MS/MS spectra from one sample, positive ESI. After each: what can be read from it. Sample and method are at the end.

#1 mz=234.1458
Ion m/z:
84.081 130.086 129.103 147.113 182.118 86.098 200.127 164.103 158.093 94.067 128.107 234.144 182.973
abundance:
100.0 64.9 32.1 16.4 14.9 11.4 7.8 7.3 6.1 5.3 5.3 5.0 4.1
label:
[C5H10N+ (loss of C4H10N2O4)] [C6H12NO2+ (loss of C3H8N2O2)] - [C6H15N2O2+ (loss of C3H5NO2)] - [C5H12N+ (loss of C4H8N2O4)] - [C5H14N3O3+ (loss of C4H6O)] [C6H12N3O2+ (loss of C3H8O2)] - [C7H14NO+ (loss of C2H6N2O3)] [C9H20N3O4+ precursor] -
Annotation: Likely Seryl-lysine, NCCCCC(NC(=O)C(N)CO)C(=O)O or a close isomer (C9H19N3O4, [M+H]+). (p = 0.74). Eluted at 32 s.
Ranked candidates for C9H19N3O4 [M+H]+: Seryl-lysine, NCCCCC(NC(=O)C(N)CO)C(=O)O, p=0.74 | none of these, p=0.26

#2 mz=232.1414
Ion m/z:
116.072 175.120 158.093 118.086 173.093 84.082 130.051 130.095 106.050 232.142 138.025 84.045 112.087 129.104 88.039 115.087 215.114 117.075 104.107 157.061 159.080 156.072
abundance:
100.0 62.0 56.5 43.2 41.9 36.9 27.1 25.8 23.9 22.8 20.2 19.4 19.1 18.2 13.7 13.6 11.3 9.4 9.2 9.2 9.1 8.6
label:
[C5H10NO2+ (loss of C3H8N4O)] [C6H15N4O2+ (loss of C2H3NO)] [C6H12N3O2+ (loss of C2H6N2O)] [C5H12NO2+ (loss of C3H6N4O)] [C7H13N2O3+ (loss of CH5N3)] [C5H10N+ (loss of C3H8N4O3)] [C5H8NO3+ (loss of C3H10N4)] - [C3H8NO3+ (loss of C5H10N4)] [C8H18N5O3+ precursor] - [C4H6NO+ (loss of C4H12N4O2)] [C5H10N3+ (loss of C3H8N2O3)] - [C3H6NO2+ (loss of C5H12N4O)] [C5H11N2O+ (loss of C3H7N3O2)] [C8H15N4O3+ (loss of NH3)] - [C5H14NO+ (loss of C3H4N4O2)] [C6H9N2O3+ (loss of C2H9N3)] - -
Annotation: Likely Gly-Arg, N=C(N)NCCCC(NC(=O)CN)C(=O)O or a close isomer (C8H17N5O3, [M+H]+). Class: Carboxylic acids and derivatives. (p = 0.70). Eluted at 37 s.
Ranked candidates for C8H17N5O3 [M+H]+: Gly-Arg, N=C(N)NCCCC(NC(=O)CN)C(=O)O, p=0.70 | none of these, p=0.30

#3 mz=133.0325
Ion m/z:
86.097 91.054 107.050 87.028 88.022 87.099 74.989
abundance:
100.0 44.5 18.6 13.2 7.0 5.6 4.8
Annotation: Neutral losses: CH2O2 to 87.028. Eluted at 41 s.

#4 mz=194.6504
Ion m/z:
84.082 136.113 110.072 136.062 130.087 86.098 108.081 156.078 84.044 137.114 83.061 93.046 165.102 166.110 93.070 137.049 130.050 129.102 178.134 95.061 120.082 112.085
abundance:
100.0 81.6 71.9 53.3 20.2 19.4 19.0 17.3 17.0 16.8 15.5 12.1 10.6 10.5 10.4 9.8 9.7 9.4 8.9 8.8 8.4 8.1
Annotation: No confident match or formula. Eluted at 51 s.

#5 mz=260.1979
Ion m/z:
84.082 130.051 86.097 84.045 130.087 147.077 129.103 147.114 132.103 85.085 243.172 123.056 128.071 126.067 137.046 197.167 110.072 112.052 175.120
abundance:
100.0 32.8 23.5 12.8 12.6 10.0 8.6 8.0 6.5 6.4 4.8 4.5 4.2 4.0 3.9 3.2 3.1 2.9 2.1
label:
[C5H10N+ (loss of C7H16N2O3)] [C5H8NO3+ (loss of C7H18N2)] [C5H12N+ (loss of C7H14N2O3)] [C4H6NO+ (loss of C8H20N2O2)] [C6H12NO2+ (loss of C6H14N2O)] [C5H11N2O3+ (loss of C7H15N)] - [C6H15N2O2+ (loss of C6H11NO)] [C6H14NO2+ (loss of C6H12N2O)] - [C12H23N2O3+ (loss of NH3)] [C6H7N2O+ (loss of C6H19NO2)] [C6H10NO2+ (loss of C6H16N2O)] - - - - - -
Annotation: Likely H-Lys-Leu-OH, CC(C)CC(NC(=O)C(N)CCCCN)C(=O)O or a close isomer (C12H25N3O3, [M+H]+). Class: Carboxylic acids and derivatives. (p = 0.74). Eluted at 52 s.
Ranked candidates for C12H25N3O3 [M+H]+: Lysyl-Isoleucine, CCC(C)C(NC(=O)C(N)CCCCN)C(=O)O, p=0.09 | isoleucyl-lysine, CCC(C)C(N)C(=O)NC(CCCCN)C(=O)O, p=0.05 | H-Lys-Leu-OH, CC(C)CC(NC(=O)C(N)CCCCN)C(=O)O, p=0.05 | 6-amino-2-(2-aminohexanoylamino)hexanoic acid, CCCCC(N)C(=O)NC(CCCCN)C(=O)O, p=0.03 | none of these, p=0.78

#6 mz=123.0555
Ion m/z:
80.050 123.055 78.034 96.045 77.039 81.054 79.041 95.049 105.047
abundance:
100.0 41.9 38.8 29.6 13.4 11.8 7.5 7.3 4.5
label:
[C5H6N+ (loss of HNCO)] [C6H7N2O+ precursor] [C5H4N+ (loss of CH3NO)] [C5H6NO+ (loss of HCN)] - - - - -
Annotation: [M+H]+ of C6H6N2O, probably Nicotinamide, NC(=O)c1cccnc1. Class: Pyridines and derivatives. (p = 0.90). Eluted at 52 s.
Ranked candidates for C6H6N2O [M+H]+: Nicotinamide, NC(=O)c1cccnc1, p=0.90 | none of these, p=0.10

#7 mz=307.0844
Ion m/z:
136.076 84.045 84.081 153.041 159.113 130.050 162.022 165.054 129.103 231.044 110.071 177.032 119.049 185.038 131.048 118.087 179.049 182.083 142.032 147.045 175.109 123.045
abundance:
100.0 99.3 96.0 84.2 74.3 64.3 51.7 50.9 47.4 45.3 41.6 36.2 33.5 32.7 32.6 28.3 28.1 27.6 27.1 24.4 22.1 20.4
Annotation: Small ions: 84.081 C5H10N+, 84.045 C4H6NO+. Eluted at 53 s.

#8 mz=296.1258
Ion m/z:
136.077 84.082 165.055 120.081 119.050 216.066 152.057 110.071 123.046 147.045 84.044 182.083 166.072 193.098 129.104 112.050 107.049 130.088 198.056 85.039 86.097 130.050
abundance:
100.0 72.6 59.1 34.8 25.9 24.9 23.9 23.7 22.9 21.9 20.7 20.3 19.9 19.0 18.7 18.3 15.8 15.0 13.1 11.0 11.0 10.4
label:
[C8H10NO+ (loss of C5H8N2O4)] [C5H10N+] [C9H9O3+ (loss of C4H9N3O2)] - [C8H7O+ (loss of C5H11N3O4)] [C12H10NO3+ (loss of CH8N2O2)] [C4H10NO5+ (loss of C9H8N2)] [C5H8N3+ (loss of C8H10O5)] [C7H7O2+ (loss of C6H11N3O3)] [C9H7O2+ (loss of C4H11N3O3)] [C4H6NO+] [C9H12NO3+ (loss of C4H6N2O2)] [C5H12NO5+ (loss of C8H6N2)] [C10H13N2O2+ (loss of C3H5NO3)] - [C4H6N3O+ (loss of C9H12O4)] [C7H7O+ (loss of C6H11N3O4)] [C6H12NO2+ (loss of C7H6N2O3)] [C12H8NO2+ (loss of CH10N2O3)] [C3H5N2O+] [C5H12N+] [C5H8NO3+ (loss of C8H10N2O2)]
Annotation: Tentatively Asparaginyl-Tyrosine, NC(=O)CC(N)C(=O)NC(Cc1ccc(O)cc1)C(=O)O or a related isomer (C13H17N3O5, [M+H]+). Class: Carboxylic acids and derivatives. (p = 0.53). Eluted at 70 s.
Ranked candidates for C13H17N3O5 [M+H]+: Asparaginyl-Tyrosine, NC(=O)CC(N)C(=O)NC(Cc1ccc(O)cc1)C(=O)O, p=0.53 | none of these, p=0.47

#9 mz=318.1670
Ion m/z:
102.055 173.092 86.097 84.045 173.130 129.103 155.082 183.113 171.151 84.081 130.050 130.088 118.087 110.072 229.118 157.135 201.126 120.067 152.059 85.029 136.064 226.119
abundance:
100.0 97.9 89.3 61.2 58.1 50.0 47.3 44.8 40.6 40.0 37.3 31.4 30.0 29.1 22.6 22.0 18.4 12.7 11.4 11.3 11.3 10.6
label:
[C4H8NO2+] [C7H13N2O3+ (loss of C6H11NO3)] [C5H12N+] [C4H6NO+] [C8H17N2O2+ (loss of C5H7NO4)] - [C7H11N2O2+ (loss of C6H13NO4)] [C9H15N2O2+ (loss of C4H9NO4)] [C9H19N2O+ (loss of C4H5NO5)] [C5H10N+] [C5H8NO3+ (loss of C8H16N2O3)] [C6H12NO2+ (loss of C7H12N2O4)] [C5H12NO2+] [C5H8N3+] [C10H17N2O4+ (loss of C3H7NO2)] [C8H17N2O+ (loss of C5H7NO5)] [C9H17N2O3+ (loss of C4H7NO3)] - - [C4H5O2+] - [C10H16N3O3+ (loss of C3H8O3)]
Annotation: C13H24N3O6+; most likely C13H23N3O6 as [M+H]+. No structure assigned. (p = 0.88). Eluted at 76 s.
Ranked candidates for C13H23N3O6 [M+H]+: Glu-Ala-Val, CC(NC(=O)C(N)CCC(=O)O)C(=O)NC(C(=O)O)C(C)C, p=0.12 | Ala-Glu-Val, CC(N)C(=O)NC(CCC(=O)O)C(=O)NC(C(=O)O)C(C)C, p=0.03 | none of these, p=0.85

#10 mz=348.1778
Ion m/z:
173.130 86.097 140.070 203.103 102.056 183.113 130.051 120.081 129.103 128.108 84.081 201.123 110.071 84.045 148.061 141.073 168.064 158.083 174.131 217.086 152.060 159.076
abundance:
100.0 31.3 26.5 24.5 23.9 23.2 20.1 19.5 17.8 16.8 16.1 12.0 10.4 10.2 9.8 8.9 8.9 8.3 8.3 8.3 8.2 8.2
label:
[C8H17N2O2+ (loss of C6H9NO5)] [C5H12N+] [C7H10NO2+] [C8H15N2O4+ (loss of C6H11NO3)] [C4H8NO2+] [C9H15N2O2+ (loss of C5H11NO5)] [C5H8NO3+] - - [C7H14NO+] [C5H10N+] - [C5H8N3+] [C4H6NO+] [C5H10NO4+] - - [C7H12NO3+ (loss of C7H14N2O4)] - - - [C6H11N2O3+ (loss of C8H15NO4)]
Annotation: C14H26N3O7+; most likely C14H25N3O7 as [M+H]+. No structure assigned. This scan alone may not settle the call. (p = 0.78). Eluted at 82 s.

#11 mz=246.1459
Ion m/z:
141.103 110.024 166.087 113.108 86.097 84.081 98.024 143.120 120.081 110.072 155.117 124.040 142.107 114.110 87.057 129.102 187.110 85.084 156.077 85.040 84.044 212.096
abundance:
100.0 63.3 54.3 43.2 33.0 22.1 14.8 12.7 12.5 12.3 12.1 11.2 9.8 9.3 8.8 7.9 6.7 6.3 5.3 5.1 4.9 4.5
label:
[C7H13N2O+ (loss of C3H7NO3)] [C5H4NO2+ (loss of C5H16N2O2)] [C9H12NO2+ (loss of CH8N2O2)] [C6H13N2+ (loss of C4H7NO4)] [C5H12N+ (loss of C5H8N2O4)] [C5H10N+ (loss of C5H10N2O4)] [C4H4NO2+ (loss of C6H16N2O2)] [C7H15N2O+ (loss of C3H5NO3)] - [C5H8N3+ (loss of C5H12O4)] [C8H15N2O+ (loss of C2H5NO3)] [C6H6NO2+ (loss of C4H14N2O2)] - - - - [C8H15N2O3+ (loss of C2H5NO)] - [C6H10N3O2+ (loss of C4H10O2)] [C3H5N2O+ (loss of C7H15NO3)] [C4H6NO+ (loss of C6H14N2O3)] -
Annotation: Tentatively Asn-Leu, CC(C)CC(NC(=O)C(N)CC(N)=O)C(=O)O or a related isomer (C10H19N3O4, [M+H]+). Class: Carboxylic acids and derivatives. (p = 0.63). Eluted at 88 s.
Ranked candidates for C10H19N3O4 [M+H]+: Asn-Leu, CC(C)CC(NC(=O)C(N)CC(N)=O)C(=O)O, p=0.63 | Asparaginyl-Isoleucine, CCC(C)C(NC(=O)C(N)CC(N)=O)C(=O)O, p=0.04 | none of these, p=0.33

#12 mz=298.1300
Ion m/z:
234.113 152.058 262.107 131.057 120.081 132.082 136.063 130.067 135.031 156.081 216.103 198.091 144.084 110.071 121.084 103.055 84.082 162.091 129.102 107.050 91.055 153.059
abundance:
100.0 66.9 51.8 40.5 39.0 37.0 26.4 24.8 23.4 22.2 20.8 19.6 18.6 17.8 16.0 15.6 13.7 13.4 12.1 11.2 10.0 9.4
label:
[C13H16NO3+ (loss of CH2O2 + H2O)] - [C14H16NO4+ (loss of 2 H2O)] - - [C9H10N+ (loss of C5H10O6)] - [C9H8N+ (loss of C5H12O6)] [C4H7O5+ (loss of C10H13NO)] [C11H10N+ (loss of C3H10O6)] [C13H14NO2+ (loss of CH6O4)] [C13H12NO+ (loss of CH8O5)] - - - [C8H7+ (loss of C6H13NO6)] [C5H10N+] [C10H12NO+ (loss of C4H8O5)] - [C7H7O+ (loss of C7H13NO5)] [C7H7+] -
Annotation: C14H20NO6+; most likely C14H19NO6 as [M+H]+. No structure assigned. Class: Carboxylic acids and derivatives. This scan alone may not settle the call. (p = 0.92). Eluted at 92 s.
Ranked candidates for C14H19NO6 [M+H]+: O=C(O)C(Cc1ccccc1)NCC1(O)OCC(O)C1O, p=0.25 | O=CC(NC(Cc1ccccc1)C(=O)O)C(O)C(O)CO (in silico), p=0.05 | none of these, p=0.70

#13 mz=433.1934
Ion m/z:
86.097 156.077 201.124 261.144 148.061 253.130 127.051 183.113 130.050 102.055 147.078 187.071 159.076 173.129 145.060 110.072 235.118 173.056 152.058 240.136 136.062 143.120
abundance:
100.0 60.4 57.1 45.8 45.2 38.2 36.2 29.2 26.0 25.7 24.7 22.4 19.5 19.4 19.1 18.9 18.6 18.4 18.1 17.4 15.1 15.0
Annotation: Neutral losses: C6H12O6 to 253.130. Small ions: 173.056 C6H9N2O4+, 143.120 C7H15N2O+, 102.055 C4H8NO2+, 86.097 C5H12N+. Eluted at 100 s.

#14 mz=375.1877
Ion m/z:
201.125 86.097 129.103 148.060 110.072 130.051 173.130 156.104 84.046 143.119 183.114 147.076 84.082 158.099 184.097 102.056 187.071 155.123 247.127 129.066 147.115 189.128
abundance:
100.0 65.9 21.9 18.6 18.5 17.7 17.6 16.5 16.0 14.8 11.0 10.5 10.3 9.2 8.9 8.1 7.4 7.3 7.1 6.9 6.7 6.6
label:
[C9H17N2O3+ (loss of C6H10N2O4)] [C5H12N+] - [C5H10NO4+] [C5H8N3+] [C5H8NO3+] [C8H17N2O2+] [C8H14NO2+] [C4H6NO+] [C7H15N2O+] [C9H15N2O2+ (loss of C6H12N2O5)] - [C5H10N+] [C11H12N+] [C9H14NO3+ (loss of C6H13N3O4)] [C4H8NO2+] [C7H11N2O4+ (loss of C8H16N2O3)] - - [C5H9N2O2+] [C6H15N2O2+] [C13H17O+ (loss of C2H10N4O6)]
Annotation: C15H27N4O7+; most likely C15H26N4O7 as [M+H]+. No structure assigned. This scan alone may not settle the call. (p = 0.78). Eluted at 107 s.

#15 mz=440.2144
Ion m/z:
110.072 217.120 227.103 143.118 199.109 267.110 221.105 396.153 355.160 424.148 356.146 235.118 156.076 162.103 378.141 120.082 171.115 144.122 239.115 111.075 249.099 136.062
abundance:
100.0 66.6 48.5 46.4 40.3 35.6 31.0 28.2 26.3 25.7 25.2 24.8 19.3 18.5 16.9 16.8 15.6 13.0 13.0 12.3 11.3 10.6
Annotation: No annotation. Eluted at 120 s.

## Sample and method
Source: Kyphosus
Mass spectrometer: maXis
Study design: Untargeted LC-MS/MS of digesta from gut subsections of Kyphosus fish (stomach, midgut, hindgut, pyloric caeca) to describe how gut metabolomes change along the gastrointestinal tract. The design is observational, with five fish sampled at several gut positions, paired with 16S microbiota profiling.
Extract: 50% MeOH/H2O
Material: gut digesta
Method: polar C18, ESI positive, DDA, maXis HD
Gut section: pyloric caeca
Title: Fishgut Samples from Kona June 2019
